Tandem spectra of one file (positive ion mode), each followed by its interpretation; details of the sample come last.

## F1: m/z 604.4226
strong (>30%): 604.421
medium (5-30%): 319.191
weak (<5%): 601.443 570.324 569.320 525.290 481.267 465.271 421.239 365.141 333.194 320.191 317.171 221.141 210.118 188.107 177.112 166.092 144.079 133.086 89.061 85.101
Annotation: Fragments with one fitting formula: 89.061 C4H9O2+, 85.101 C6H13+. Commonly read as 89.061 (polyethylene glycol unit), though other structures fit. Eluted at 10.3 min.

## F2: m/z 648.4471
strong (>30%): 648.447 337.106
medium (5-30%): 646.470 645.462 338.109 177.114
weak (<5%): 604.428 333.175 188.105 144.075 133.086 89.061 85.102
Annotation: Tentative formulas, best first: C37H62NO8+ (77% of fragment height). Eluted at 10.3 min.

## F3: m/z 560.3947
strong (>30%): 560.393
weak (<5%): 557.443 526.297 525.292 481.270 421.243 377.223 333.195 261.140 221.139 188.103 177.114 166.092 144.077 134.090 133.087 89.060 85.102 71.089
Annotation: Fragments with one fitting formula: 89.060 C4H9O2+, 85.102 C6H13+. Commonly read as 89.060 (polyethylene glycol unit), though other structures fit. Eluted at 10.4 min.

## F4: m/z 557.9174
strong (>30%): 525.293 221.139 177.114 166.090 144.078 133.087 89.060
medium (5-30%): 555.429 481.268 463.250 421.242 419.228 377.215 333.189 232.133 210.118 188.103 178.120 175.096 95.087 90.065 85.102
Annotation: Fragments with one fitting formula: 95.087 C7H11+, 89.060 C4H9O2+, 85.102 C6H13+. Commonly read as 89.060 (polyethylene glycol unit), though other structures fit. Eluted at 10.4 min.

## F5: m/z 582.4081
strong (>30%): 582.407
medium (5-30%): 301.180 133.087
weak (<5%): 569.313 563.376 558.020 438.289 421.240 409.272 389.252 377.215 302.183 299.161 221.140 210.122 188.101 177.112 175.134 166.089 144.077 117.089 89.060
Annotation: Fragments with one fitting formula: 89.060 C4H9O2+. Commonly read as 89.060 (polyethylene glycol unit), though other structures fit. Eluted at 10.4 min.

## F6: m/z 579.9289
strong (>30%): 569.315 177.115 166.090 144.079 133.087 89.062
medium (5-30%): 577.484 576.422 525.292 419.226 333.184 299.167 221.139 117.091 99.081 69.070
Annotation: Fragments with one fitting formula: 89.062 C4H9O2+, 69.070 C5H9+. Commonly read as 89.062 (polyethylene glycol unit), though other structures fit. Eluted at 10.4 min.

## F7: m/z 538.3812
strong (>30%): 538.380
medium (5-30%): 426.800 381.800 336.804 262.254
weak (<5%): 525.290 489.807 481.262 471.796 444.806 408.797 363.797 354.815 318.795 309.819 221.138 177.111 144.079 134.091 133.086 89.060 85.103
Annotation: Fragments with one fitting formula: 89.060 C4H9O2+, 85.103 C6H13+. Commonly read as 89.060 (polyethylene glycol unit), though other structures fit. Eluted at 10.4 min.

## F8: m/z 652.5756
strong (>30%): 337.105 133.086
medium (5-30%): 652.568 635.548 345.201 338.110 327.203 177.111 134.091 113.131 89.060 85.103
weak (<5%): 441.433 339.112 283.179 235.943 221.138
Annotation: Likely formula C36H74O8 ([M+NH4]+, ion C36H78NO8+). Eluted at 10.6 min.

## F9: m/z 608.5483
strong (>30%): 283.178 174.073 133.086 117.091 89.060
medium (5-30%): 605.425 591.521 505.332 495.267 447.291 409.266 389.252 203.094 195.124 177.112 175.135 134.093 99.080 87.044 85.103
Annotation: Tentative composition C34H74NO7+. Estimated probability 0.56. Eluted at 10.6 min.
Ranked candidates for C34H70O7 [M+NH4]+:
  CCCCCCCCCCCCCCCCCCCCCCOCCOCCOCCOCCOCCOCCO (in silico) 0.15
  other 0.85
Assigned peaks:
  m/z 85.103 C6H13+
  m/z 87.044 C4H7O2+
  m/z 99.080 C6H11O+
  m/z 117.091 C6H13O2+
  m/z 175.135 C9H19O3+
  m/z 195.124 C8H19O5+
  m/z 203.094 C9H15O5+
  m/z 283.178 C12H27O7+
  m/z 591.521 C34H71O7+ loss of NH3

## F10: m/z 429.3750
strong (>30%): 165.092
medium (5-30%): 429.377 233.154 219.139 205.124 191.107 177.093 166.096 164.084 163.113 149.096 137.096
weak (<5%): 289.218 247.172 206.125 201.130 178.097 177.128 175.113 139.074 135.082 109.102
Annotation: Likely formula C29H48O2 ([M+H]+, ion C29H49O2+). Likely class: Prenol lipids. Estimated probability 0.74. Eluted at 10.7 min.
Ranked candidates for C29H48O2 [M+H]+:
  C=C(C)CCCC(C)CCCC(C)CCCC1(C)CCc2c(C)c(O)c(C)c(C)c2O1 0.30
  C=C(C)C(CCC(C)CCCC(C)C)CCC1(C)CCc2c(C)c(O)c(C)c(C)c2O1 0.03
  other 0.67
Assigned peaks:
  m/z 135.082 C9H11O+
  m/z 137.096 C9H13O+
  m/z 149.096 C10H13O+
  m/z 163.113 C11H15O+
  m/z 165.092 C10H13O2+
  m/z 177.093 C11H13O2+
  m/z 191.107 C12H15O2+
  m/z 205.124 C13H17O2+
  m/z 219.139 C14H19O2+
  m/z 233.154 C15H21O2+
  m/z 429.377 C29H49O2+ precursor

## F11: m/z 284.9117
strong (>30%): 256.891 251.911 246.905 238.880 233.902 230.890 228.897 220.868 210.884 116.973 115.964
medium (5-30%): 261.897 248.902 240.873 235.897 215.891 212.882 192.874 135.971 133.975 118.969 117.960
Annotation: Likely inorganic or metal-containing ion. Estimated probability 0.80. Eluted at 10.8 min.

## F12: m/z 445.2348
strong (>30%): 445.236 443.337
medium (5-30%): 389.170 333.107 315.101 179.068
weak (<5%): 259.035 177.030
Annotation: Tentative composition C20H39NaO7P+. Some main peaks are unassigned, so the spectrum may be mixed. Eluted at 10.9 min.

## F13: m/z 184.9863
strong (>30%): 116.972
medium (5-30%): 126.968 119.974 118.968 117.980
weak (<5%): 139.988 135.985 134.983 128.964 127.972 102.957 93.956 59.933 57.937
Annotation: Likely inorganic or metal-containing ion. Estimated probability 0.80. Eluted at 11.2 min.

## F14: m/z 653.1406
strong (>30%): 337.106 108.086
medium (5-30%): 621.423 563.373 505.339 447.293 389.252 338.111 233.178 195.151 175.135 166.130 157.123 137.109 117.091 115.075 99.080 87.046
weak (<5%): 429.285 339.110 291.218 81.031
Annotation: Fragments with one fitting formula: 137.109 C8H13N2+, 87.046 C4H7O2+. Eluted at 11.3 min.

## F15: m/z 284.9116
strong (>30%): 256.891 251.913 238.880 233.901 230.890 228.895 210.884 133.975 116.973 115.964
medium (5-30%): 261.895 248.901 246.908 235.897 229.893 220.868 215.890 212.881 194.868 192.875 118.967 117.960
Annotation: Likely inorganic or metal-containing ion. Estimated probability 0.80. Eluted at 11.3 min.

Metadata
Sample origin: Homo sapiens
MS platform: maXis
Preparation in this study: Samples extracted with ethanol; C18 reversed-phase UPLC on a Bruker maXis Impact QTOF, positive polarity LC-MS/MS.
Clinical group: healthy late preterm infant
Material: oral cavity swab
Method: C18 RP-UPLC maXis Impact positive mode
Repository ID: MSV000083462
